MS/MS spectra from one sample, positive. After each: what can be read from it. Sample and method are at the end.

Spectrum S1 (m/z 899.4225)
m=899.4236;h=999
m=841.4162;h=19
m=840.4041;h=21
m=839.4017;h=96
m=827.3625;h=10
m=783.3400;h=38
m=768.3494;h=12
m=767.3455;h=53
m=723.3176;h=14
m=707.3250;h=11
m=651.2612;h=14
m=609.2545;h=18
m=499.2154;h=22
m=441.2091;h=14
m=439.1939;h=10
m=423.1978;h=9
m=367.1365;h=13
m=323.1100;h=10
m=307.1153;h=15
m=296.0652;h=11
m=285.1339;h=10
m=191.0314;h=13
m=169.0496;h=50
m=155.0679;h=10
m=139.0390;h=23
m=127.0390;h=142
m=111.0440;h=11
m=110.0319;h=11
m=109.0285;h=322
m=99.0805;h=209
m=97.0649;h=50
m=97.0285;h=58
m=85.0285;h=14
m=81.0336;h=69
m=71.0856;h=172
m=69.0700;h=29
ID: Ion formula probably C42H68NaO19+. Retention time: 8.1 min.
Peak formulas, by exact mass: 899.4236 precursor | 839.4017 C40H64NaO17+ (loss of C2H4O2) | 783.3400 C36H56NaO17+ | 767.3455 C36H56NaO16+ | 723.3176 C34H52NaO15+ | 651.2612 C30H44NaO14+ | 609.2545 C30H41O13+ | 499.2154 C22H36NaO11+ | 441.2091 C20H34NaO9+ | 367.1365 C16H24NaO8+ | 307.1153 C14H20NaO6+ | 191.0314 C8H8NaO4+ | 169.0496 C8H9O4+ | 139.0390 C7H7O3+ | 127.0390 C6H7O3+ | 109.0285 C6H5O2+ | 99.0805 C6H11O+ | 97.0649 C6H9O+ | 97.0285 C5H5O2+ | 85.0285 C4H5O2+ | 81.0336 C5H5O+ | 71.0856 C5H11+ | 69.0700 C5H9+

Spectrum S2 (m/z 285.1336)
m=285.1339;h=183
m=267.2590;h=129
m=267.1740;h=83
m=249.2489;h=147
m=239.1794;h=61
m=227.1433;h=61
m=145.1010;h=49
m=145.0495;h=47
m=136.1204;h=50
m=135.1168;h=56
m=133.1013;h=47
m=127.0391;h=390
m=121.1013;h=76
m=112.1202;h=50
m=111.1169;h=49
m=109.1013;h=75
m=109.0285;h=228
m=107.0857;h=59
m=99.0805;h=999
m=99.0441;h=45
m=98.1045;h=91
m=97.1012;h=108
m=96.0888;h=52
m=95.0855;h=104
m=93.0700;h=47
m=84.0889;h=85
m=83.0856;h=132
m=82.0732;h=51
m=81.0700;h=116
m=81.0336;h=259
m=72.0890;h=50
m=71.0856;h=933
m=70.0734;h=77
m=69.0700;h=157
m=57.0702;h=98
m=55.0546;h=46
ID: Ion formula probably C14H21O6+. Retention time: 8.1 min.
Peak formulas, by exact mass: 285.1339 precursor | 145.1010 C11H13+ | 145.0495 C6H9O4+ | 135.1168 C10H15+ | 133.1013 C10H13+ | 127.0391 C6H7O3+ | 121.1013 C9H13+ | 111.1169 C8H15+ | 109.1013 C8H13+ | 109.0285 C6H5O2+ | 107.0857 C8H11+ | 99.0805 C6H11O+ | 99.0441 C5H7O2+ | 97.1012 C7H13+ | 95.0855 C7H11+ | 93.0700 C7H9+ | 83.0856 C6H11+ | 81.0700 C6H9+ | 81.0336 C5H5O+ | 71.0856 C5H11+ | 69.0700 C5H9+ | 57.0702 C4H9+ | 55.0546 C4H7+
Possible structures for C14H20O6 [M+H]+ (probability): CC(=O)OC1COC2C1OC1OC3(CCCCC3)OC12, p=0.13 | not listed, p=0.87

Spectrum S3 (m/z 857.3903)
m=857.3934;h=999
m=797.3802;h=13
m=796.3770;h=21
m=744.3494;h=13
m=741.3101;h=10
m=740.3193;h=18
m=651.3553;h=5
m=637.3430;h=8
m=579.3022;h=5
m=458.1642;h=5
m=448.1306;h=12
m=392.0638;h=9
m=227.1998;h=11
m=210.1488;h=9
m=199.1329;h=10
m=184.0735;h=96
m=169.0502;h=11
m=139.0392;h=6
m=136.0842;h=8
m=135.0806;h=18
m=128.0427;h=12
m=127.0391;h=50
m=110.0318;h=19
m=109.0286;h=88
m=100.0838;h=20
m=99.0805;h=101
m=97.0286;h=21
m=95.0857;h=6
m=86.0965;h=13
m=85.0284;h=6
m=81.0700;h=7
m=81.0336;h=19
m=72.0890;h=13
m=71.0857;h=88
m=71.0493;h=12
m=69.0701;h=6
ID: Small ions: 139.0392 C7H7O3+, 135.0806 C9H11O+, 127.0391 C6H7O3+, 109.0286 C6H5O2+, 99.0805 C6H11O+, 97.0286 C5H5O2+, 95.0857 C7H11+, 86.0965 C5H12N+, 85.0284 C4H5O2+, 81.0700 C6H9+, 81.0336 C5H5O+, 71.0857 C5H11+, 71.0493 C4H7O+, 69.0701 C5H9+. Retention time: 8.1 min.

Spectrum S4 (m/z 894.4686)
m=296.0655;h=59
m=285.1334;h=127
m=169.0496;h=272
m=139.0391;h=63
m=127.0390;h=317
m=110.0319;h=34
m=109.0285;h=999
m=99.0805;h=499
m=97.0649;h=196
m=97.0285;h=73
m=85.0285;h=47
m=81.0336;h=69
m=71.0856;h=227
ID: Ion formula probably C42H72NO19+. Retention time: 8.1 min.
Peak formulas, by exact mass: 285.1334 C14H21O6+ | 169.0496 C8H9O4+ | 139.0391 C7H7O3+ | 127.0390 C6H7O3+ | 109.0285 C6H5O2+ | 99.0805 C6H11O+ | 97.0649 C6H9O+ | 97.0285 C5H5O2+ | 85.0285 C4H5O2+ | 81.0336 C5H5O+ | 71.0856 C5H11+

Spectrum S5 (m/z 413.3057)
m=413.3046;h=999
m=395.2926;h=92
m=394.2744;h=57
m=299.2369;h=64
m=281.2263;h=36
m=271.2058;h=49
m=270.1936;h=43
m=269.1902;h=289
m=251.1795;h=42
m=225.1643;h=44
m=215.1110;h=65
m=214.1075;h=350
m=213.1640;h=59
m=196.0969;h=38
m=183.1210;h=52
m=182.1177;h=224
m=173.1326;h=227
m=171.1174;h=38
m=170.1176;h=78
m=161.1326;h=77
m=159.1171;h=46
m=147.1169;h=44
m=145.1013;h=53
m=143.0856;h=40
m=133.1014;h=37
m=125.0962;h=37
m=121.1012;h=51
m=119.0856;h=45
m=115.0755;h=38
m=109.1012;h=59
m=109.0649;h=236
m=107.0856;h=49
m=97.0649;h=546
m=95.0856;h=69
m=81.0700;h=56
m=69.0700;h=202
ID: Ion formula probably C27H41O3+. Retention time: 8.2 min.
Peak formulas, by exact mass: 413.3046 precursor | 299.2369 C21H31O+ | 281.2263 C21H29+ | 271.2058 C19H27O+ | 269.1902 C19H25O+ | 251.1795 C19H23+ | 225.1643 C17H21+ | 213.1640 C16H21+ | 173.1326 C13H17+ | 171.1174 C13H15+ | 161.1326 C12H17+ | 159.1171 C12H15+ | 147.1169 C11H15+ | 145.1013 C11H13+ | 143.0856 C11H11+ | 133.1014 C10H13+ | 125.0962 C8H13O+ | 121.1012 C9H13+ | 119.0856 C9H11+ | 115.0755 C6H11O2+ | 109.1012 C8H13+ | 109.0649 C7H9O+ | 107.0856 C8H11+ | 97.0649 C6H9O+ | 95.0856 C7H11+ | 81.0700 C6H9+ | 69.0700 C5H9+
Possible structures for C27H40O3 [M+H]+ (probability): spirost-4-en-3-one, CC1CCC2(OC1)OC1CC3C4CCC5=CC(=O)CCC5(C)C4CCC3(C)C1C2C, p=0.44 | not listed, p=0.56

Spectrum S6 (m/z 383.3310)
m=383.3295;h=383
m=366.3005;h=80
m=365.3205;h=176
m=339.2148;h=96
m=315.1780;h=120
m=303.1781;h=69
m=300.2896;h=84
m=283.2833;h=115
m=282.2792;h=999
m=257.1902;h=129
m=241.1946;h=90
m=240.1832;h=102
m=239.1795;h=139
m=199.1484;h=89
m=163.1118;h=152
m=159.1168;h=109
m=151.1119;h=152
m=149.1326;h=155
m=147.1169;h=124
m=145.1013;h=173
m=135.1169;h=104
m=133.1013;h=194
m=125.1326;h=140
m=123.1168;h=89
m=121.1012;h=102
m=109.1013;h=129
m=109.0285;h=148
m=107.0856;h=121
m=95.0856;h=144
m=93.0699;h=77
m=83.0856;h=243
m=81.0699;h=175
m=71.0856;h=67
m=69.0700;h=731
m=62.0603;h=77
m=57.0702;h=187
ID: Composition C27H43O+; not identified further. Retention time: 8.1 min.
Peak formulas, by exact mass: 383.3295 precursor | 365.3205 C27H41+ (loss of H2O) | 257.1902 C18H25O+ | 241.1946 C18H25+ | 239.1795 C18H23+ | 199.1484 C15H19+ | 163.1118 C11H15O+ | 159.1168 C12H15+ | 151.1119 C10H15O+ | 149.1326 C11H17+ | 147.1169 C11H15+ | 145.1013 C11H13+ | 135.1169 C10H15+ | 133.1013 C10H13+ | 125.1326 C9H17+ | 123.1168 C9H15+ | 121.1012 C9H13+ | 109.1013 C8H13+ | 107.0856 C8H11+ | 95.0856 C7H11+ | 93.0699 C7H9+ | 83.0856 C6H11+ | 81.0699 C6H9+ | 71.0856 C5H11+ | 69.0700 C5H9+ | 57.0702 C4H9+

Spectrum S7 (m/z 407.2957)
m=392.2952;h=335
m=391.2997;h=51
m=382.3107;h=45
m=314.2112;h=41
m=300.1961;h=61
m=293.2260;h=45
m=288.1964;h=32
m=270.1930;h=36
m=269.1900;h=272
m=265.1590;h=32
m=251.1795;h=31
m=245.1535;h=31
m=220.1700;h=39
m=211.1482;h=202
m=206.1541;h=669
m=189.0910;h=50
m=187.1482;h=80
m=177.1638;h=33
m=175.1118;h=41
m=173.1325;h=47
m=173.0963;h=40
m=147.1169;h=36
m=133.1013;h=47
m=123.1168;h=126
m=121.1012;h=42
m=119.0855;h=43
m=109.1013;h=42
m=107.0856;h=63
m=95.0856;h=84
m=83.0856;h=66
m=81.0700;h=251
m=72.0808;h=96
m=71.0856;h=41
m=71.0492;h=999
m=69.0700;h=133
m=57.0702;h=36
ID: Ion formula probably C28H39O2+. A better scan would help confirm this. Retention time: 8.1 min.
Peak formulas, by exact mass: 293.2260 C22H29+ | 269.1900 C19H25O+ | 211.1482 C16H19+ | 189.0910 C12H13O2+ | 187.1482 C14H19+ | 175.1118 C12H15O+ | 173.1325 C13H17+ | 133.1013 C10H13+ | 123.1168 C9H15+ | 121.1012 C9H13+ | 119.0855 C9H11+ | 109.1013 C8H13+ | 107.0856 C8H11+ | 95.0856 C7H11+ | 83.0856 C6H11+ | 81.0700 C6H9+ | 71.0856 C5H11+ | 71.0492 C4H7O+ | 69.0700 C5H9+

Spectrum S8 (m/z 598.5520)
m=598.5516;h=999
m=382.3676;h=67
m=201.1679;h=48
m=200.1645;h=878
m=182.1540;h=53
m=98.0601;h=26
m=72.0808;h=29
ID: Ion formula probably C35H72N3O4+. Retention time: 8.2 min.
Peak formulas, by exact mass: 598.5516 precursor | 382.3676 C24H48NO2+ | 200.1645 C11H22NO2+ | 182.1540 C11H20NO+

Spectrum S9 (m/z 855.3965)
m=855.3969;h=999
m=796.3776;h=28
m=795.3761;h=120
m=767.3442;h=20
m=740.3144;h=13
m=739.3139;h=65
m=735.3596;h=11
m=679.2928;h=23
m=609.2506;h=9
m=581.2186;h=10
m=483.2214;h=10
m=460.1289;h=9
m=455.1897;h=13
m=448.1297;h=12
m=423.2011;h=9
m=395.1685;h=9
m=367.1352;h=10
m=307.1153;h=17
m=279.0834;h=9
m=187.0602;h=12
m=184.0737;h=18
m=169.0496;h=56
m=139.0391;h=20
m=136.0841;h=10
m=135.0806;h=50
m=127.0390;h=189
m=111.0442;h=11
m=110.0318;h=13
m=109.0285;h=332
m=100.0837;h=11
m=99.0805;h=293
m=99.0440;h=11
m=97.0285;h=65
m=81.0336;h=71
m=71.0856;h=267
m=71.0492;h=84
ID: Neutral losses: C2H4O2 to 795.3761. Small ions: 169.0496 C8H9O4+, 139.0391 C7H7O3+, 135.0806 C9H11O+, 127.0390 C6H7O3+, 109.0285 C6H5O2+, 99.0805 C6H11O+, 97.0285 C5H5O2+, 81.0336 C5H5O+, 71.0856 C5H11+, 71.0492 C4H7O+. Retention time: 8.2 min.

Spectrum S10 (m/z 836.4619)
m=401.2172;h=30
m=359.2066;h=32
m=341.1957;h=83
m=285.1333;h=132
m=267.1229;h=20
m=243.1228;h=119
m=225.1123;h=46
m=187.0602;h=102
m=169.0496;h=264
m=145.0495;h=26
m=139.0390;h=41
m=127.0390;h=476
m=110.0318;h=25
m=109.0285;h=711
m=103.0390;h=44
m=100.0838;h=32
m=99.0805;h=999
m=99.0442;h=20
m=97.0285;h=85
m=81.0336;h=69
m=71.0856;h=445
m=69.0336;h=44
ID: Small ions: 169.0496 C8H9O4+, 127.0390 C6H7O3+, 109.0285 C6H5O2+, 99.0805 C6H11O+, 97.0285 C5H5O2+, 81.0336 C5H5O+, 71.0856 C5H11+. Retention time: 8.1 min.

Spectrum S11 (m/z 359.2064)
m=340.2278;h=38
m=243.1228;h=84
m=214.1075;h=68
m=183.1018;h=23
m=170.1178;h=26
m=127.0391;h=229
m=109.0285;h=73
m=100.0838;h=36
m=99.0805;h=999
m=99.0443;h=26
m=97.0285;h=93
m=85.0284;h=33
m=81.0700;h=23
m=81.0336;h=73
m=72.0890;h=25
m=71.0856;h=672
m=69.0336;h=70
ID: Composition C18H31O7+; not identified further. A better scan would help confirm this. Retention time: 8.1 min.
Peak formulas, by exact mass: 243.1228 C12H19O5+ | 127.0391 C6H7O3+ | 109.0285 C6H5O2+ | 99.0805 C6H11O+ | 97.0285 C5H5O2+ | 81.0336 C5H5O+ | 71.0856 C5H11+ | 69.0336 C4H5O+

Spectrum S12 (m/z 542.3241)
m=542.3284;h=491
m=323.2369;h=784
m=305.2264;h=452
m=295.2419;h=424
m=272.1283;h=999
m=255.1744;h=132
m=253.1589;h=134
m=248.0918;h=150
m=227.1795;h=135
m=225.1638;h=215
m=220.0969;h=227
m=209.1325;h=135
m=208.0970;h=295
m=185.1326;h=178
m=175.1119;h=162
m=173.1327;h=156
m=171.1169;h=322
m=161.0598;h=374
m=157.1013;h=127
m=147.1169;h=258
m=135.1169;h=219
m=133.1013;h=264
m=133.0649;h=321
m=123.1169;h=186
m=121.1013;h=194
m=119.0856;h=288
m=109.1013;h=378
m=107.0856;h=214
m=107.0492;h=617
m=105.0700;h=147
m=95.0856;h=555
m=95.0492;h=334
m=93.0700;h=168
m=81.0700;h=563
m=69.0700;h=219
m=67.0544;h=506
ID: Ion formula probably C35H44NO4+. Retention time: 8.1 min.
Peak formulas, by exact mass: 542.3284 precursor | 323.2369 C23H31O+ | 305.2264 C23H29+ | 295.2419 C22H31+ | 272.1283 C16H18NO3+ | 255.1744 C18H23O+ | 253.1589 C18H21O+ | 248.0918 C13H14NO4+ | 227.1795 C17H23+ | 225.1638 C17H21+ | 220.0969 C12H14NO3+ | 209.1325 C16H17+ | 208.0970 C11H14NO3+ | 185.1326 C14H17+ | 175.1119 C12H15O+ | 173.1327 C13H17+ | 171.1169 C13H15+ | 161.0598 C10H9O2+ | 157.1013 C12H13+ | 147.1169 C11H15+ | 135.1169 C10H15+ | 133.1013 C10H13+ | 133.0649 C9H9O+ | 123.1169 C9H15+ | 121.1013 C9H13+ | 119.0856 C9H11+ | 109.1013 C8H13+ | 107.0856 C8H11+ | 107.0492 C7H7O+ | 105.0700 C8H9+ | 95.0856 C7H11+ | 95.0492 C6H7O+ | 93.0700 C7H9+ | 81.0700 C6H9+ | 69.0700 C5H9+ | 67.0544 C5H7+

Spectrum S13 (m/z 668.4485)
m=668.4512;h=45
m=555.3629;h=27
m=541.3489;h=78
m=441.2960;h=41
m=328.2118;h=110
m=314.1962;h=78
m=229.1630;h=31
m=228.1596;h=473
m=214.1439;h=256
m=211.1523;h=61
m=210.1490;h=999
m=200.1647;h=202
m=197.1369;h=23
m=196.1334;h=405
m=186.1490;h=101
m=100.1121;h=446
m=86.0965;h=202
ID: Tentatively CCC(C)C1C(=O)OC(C(C)C)C(=O)N(C)C(CC(C)C)C(=O)OC(C(C)C)C(=O)N(C)C(C(C)C)C(=O)OC(C(C)C)C(=O)N1C or a related isomer (C35H61N3O9, [M+H]+). Retention time: 8.1 min.
Peak formulas, by exact mass: 668.4512 precursor | 541.3489 C28H49N2O8+ | 441.2960 C23H41N2O6+ | 328.2118 C17H30NO5+ | 314.1962 C16H28NO5+ | 228.1596 C12H22NO3+ | 214.1439 C11H20NO3+ | 210.1490 C12H20NO2+ | 200.1647 C11H22NO2+ | 196.1334 C11H18NO2+ | 186.1490 C10H20NO2+ | 100.1121 C6H14N+ | 86.0965 C5H12N+
Possible structures for C35H61N3O9 [M+H]+ (probability): Enniatin A1, CCC(C)C1C(=O)OC(C(C)C)C(=O)N(C)C(C(C)CC)C(=O)OC(C(C)C)C(=O)N(C)C(C(C)C)C(=O)OC(C(C)C)C(=O)N1C, p=0.30 | CCC(C)C1C(=O)OC(C(C)C)C(=O)N(C)C(CC(C)C)C(=O)OC(C(C)C)C(=O)N(C)C(C(C)C)C(=O)OC(C(C)C)C(=O)N1C, p=0.07 | Enniatin E, CCC(C)C1C(=O)OC(C(C)C)C(=O)N(C)C(C(C)C)C(=O)OC(C(C)C)C(=O)N(C)C(CC(C)C)C(=O)OC(C(C)C)C(=O)N1C, p=0.04 | CCC(C)C1C(=O)OC(C(C)C)C(=O)N(C)C(C(C)C)C(=O)OC(C(C)C)C(=O)N(C)C(C(C)C)C(=O)OC(CC(C)C)C(=O)N1C, p=0.03 | not listed, p=0.56

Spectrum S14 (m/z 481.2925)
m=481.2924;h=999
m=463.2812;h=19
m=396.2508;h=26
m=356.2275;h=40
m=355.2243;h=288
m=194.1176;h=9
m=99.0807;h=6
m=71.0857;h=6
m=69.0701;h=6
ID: C28H42NaO5+; most likely C28H42O5 as [M+Na]+. No structure assigned. Retention time: 8.1 min.
Peak formulas, by exact mass: 481.2924 precursor | 463.2812 C28H40NaO4+ (loss of H2O) | 355.2243 C21H32NaO3+
Possible structures for C28H42O5 [M+Na]+ (probability): Chaxine B, CC(C)C(C)C=CC(C)C1CCC2C(=CC(=O)OC3(C)CCC(O)CC3=O)C(=O)CCC21C, p=0.30 | CC(C)C(C)C=CC(C)C1CCC2C(=CC(=O)OC3CCC(C)(O)C(=O)C3)C(=O)CCC21C, p=0.05 | not listed, p=0.65

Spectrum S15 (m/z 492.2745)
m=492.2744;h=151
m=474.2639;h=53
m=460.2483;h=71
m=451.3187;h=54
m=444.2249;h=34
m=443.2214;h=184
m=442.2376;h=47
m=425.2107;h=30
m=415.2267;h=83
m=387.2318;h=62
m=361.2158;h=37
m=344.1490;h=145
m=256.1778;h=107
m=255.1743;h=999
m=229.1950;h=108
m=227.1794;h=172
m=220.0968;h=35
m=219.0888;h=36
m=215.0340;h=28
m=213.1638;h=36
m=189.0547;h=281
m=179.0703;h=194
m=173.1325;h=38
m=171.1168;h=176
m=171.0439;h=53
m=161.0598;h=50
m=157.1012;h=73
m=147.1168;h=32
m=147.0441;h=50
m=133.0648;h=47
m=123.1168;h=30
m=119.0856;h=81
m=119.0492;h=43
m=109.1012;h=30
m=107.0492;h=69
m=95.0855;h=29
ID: Ion formula probably C30H38NO5+. Retention time: 8.1 min.
Peak formulas, by exact mass: 492.2744 precursor | 474.2639 C30H36NO4+ (loss of H2O) | 460.2483 C29H34NO4+ (loss of CH4O) | 443.2214 C29H31O4+ (loss of CH7NO) | 442.2376 C29H32NO3+ (loss of CH6O2) | 415.2267 C28H31O3+ (loss of C2H7NO2) | 387.2318 C27H31O2+ | 344.1490 C19H22NO5+ | 255.1743 C18H23O+ | 229.1950 C17H25+ | 227.1794 C17H23+ | 189.0547 C11H9O3+ | 179.0703 C10H11O3+ | 171.1168 C13H15+ | 171.0439 C11H7O2+ | 161.0598 C10H9O2+ | 157.1012 C12H13+ | 147.0441 C9H7O2+ | 133.0648 C9H9O+ | 119.0856 C9H11+ | 119.0492 C8H7O+ | 107.0492 C7H7O+
Possible structures for C30H37NO5 [M+H]+ (probability): Xenoacremone C, C=CC1C=CC2C3CC(C)CC(C)C3C3Oc4ccc(cc4)CC4(O)NC(=O)C(=C(O)C1C23)C4OC, p=0.14 | Xenoacremone F, C=CC1C=CC2C3CC(C)CC(C)C3C3Oc4ccc(cc4)CC4(OC)CC(O)(C(=O)N4)C(=O)C1C23, p=0.07 | not listed, p=0.79

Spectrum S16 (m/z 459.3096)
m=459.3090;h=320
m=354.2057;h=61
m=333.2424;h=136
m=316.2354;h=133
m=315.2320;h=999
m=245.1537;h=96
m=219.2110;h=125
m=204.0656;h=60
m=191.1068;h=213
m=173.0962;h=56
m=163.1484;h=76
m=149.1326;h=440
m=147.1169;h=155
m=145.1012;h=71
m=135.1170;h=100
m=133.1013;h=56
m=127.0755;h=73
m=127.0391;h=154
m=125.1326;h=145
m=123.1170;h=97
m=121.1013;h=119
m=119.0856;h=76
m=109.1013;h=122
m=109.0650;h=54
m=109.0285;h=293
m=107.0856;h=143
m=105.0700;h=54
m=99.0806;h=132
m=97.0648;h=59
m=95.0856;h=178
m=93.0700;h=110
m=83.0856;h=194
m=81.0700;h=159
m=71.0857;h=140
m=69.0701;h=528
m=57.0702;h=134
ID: Tentatively Chaxine B, CC(C)C(C)C=CC(C)C1CCC2C(=CC(=O)OC3(C)CCC(O)CC3=O)C(=O)CCC21C or a related isomer (C28H42O5, [M+H]+). Likely class: Prenol lipids. Retention time: 8.1 min.
Peak formulas, by exact mass: 459.3090 precursor | 333.2424 C21H33O3+ | 315.2320 C21H31O2+ | 245.1537 C16H21O2+ | 219.2110 C16H27+ | 191.1068 C12H15O2+ | 173.0962 C12H13O+ | 163.1484 C12H19+ | 149.1326 C11H17+ | 147.1169 C11H15+ | 145.1012 C11H13+ | 135.1170 C10H15+ | 133.1013 C10H13+ | 127.0755 C7H11O2+ | 127.0391 C6H7O3+ | 125.1326 C9H17+ | 123.1170 C9H15+ | 121.1013 C9H13+ | 119.0856 C9H11+ | 109.1013 C8H13+ | 109.0650 C7H9O+ | 109.0285 C6H5O2+ | 107.0856 C8H11+ | 105.0700 C8H9+ | 99.0806 C6H11O+ | 97.0648 C6H9O+ | 95.0856 C7H11+ | 93.0700 C7H9+ | 83.0856 C6H11+ | 81.0700 C6H9+ | 71.0857 C5H11+ | 69.0701 C5H9+ | 57.0702 C4H9+
Possible structures for C28H42O5 [M+H]+ (probability): Chaxine B, CC(C)C(C)C=CC(C)C1CCC2C(=CC(=O)OC3(C)CCC(O)CC3=O)C(=O)CCC21C, p=0.41 | CC(C)C(C)C=CC(C)C1CCC2C(=CC(=O)OC3CCC(C)(O)C(=O)C3)C(=O)CCC21C, p=0.16 | not listed, p=0.43

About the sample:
Mass spectrometer: Q Exactive
Run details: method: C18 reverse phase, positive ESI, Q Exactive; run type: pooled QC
Study: Chemical and Genetic Fungal Diversity
Accession: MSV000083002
